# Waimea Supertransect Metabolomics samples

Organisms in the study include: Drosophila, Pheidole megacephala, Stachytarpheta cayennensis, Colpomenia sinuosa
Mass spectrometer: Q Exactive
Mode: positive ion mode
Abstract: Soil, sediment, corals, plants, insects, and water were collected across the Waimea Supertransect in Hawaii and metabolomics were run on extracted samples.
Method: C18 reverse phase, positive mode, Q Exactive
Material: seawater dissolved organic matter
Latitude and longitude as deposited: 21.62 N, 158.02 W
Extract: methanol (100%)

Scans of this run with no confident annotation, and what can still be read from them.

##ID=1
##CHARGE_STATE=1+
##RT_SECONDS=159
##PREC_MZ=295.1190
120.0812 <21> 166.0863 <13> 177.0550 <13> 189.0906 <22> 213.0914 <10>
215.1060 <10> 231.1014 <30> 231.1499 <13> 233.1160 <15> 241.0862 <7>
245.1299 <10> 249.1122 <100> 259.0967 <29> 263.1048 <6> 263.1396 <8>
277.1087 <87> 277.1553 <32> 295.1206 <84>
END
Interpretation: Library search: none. No formula scored well. Losses from the precursor: H2O to 277.1087. Low-mass fragments fit 120.0812 C8H10N+.

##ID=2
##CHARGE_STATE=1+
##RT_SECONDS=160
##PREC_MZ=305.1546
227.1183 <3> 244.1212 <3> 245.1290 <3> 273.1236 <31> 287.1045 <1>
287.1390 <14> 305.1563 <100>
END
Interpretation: Best ion formula, uncertain: C12H26NaO7+. Another ion of the same compound would help confirm this.

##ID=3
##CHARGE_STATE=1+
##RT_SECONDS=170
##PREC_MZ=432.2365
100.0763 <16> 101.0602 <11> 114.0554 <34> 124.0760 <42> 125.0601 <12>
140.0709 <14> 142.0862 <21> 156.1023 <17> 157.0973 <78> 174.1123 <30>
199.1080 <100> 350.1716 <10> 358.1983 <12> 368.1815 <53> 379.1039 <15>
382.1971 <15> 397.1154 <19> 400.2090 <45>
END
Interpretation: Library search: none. No formula scored well. Low-mass fragments fit 114.0554 C5H8NO2+.

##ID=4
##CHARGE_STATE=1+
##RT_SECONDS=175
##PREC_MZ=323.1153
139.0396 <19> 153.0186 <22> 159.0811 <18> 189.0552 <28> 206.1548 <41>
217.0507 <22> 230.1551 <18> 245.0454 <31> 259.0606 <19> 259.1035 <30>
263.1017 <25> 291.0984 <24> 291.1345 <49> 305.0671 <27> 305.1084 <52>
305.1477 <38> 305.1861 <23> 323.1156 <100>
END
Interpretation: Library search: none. No formula scored well.

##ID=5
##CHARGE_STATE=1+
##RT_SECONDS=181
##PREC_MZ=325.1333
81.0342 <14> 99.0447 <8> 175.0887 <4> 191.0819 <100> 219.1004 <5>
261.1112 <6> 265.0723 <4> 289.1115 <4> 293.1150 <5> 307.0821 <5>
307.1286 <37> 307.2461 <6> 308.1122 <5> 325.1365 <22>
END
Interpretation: Probably not a sample metabolite as such: calcium adduct ion, CaC10H26N4O3Cl+.

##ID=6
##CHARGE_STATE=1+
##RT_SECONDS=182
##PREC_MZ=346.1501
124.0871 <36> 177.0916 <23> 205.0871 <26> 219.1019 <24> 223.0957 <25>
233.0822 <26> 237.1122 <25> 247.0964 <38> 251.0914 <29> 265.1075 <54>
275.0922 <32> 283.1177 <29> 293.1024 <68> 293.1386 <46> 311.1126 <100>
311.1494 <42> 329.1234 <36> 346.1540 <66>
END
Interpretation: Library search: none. Formula candidates: C15H24NO8+ 0.77. Assuming C15H24NO8+: fragments: 329.1234 C15H21O8+, 311.1126 C15H19O7+, 293.1024 C15H17O6+, 283.1177 C14H19O6+, 275.0922 C15H15O5+, 265.1075 C14H17O5+, 251.0914 C13H15O5+, 247.0964 C14H15O4+, 237.1122 C13H17O4+, 233.0822 C13H13O4+, 223.0957 C12H15O4+, 219.1019 C13H15O3+, 205.0871 C12H13O3+, 177.0916 C11H13O2+. Losses from the precursor: NH3 to 329.1234, H2O + NH3 to 311.1126.

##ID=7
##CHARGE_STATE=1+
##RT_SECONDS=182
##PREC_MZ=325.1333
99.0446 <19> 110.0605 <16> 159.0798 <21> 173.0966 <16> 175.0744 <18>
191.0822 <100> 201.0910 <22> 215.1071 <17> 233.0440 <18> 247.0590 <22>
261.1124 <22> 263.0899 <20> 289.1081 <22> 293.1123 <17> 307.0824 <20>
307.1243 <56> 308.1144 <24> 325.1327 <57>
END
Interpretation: Probably not a sample metabolite as such: calcium adduct ion, CaC10H27N3O4S+.

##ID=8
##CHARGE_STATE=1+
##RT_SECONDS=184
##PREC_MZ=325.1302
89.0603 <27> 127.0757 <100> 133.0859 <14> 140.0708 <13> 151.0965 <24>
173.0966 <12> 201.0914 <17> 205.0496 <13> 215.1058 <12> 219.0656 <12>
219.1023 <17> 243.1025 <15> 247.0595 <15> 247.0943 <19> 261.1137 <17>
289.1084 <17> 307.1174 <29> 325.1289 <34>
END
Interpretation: Probably not a sample metabolite as such: calcium adduct ion, CaC13H26O5Na+.
